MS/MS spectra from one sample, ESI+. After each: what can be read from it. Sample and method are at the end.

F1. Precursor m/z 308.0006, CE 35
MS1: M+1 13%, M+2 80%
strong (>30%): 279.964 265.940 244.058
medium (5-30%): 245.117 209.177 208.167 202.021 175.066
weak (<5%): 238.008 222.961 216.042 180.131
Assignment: Likely inorganic or metal-containing ion. This scan alone may not settle the call. Retention time: 1.9 min.

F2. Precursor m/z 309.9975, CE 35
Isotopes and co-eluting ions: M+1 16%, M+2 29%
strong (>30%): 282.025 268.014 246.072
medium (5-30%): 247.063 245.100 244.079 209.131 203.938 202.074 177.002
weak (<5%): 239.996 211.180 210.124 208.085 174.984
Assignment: Likely inorganic or metal-containing ion. This scan alone may not settle the call. Retention time: 1.9 min.

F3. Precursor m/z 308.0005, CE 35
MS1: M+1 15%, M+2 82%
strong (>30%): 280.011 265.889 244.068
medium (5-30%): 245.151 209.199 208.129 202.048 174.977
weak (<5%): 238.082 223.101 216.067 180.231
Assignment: Likely inorganic or metal-containing ion. This scan alone may not settle the call. Retention time: 2.0 min.

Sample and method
Source given for the study: Brassica oleracea var. capitata
MS platform: LTQ-FT (Thermo Fisher Scientific)
Sample: tissue: leaf; organism: Brassica oleracea var. capitata; cultivar: Teruyoshi
Project: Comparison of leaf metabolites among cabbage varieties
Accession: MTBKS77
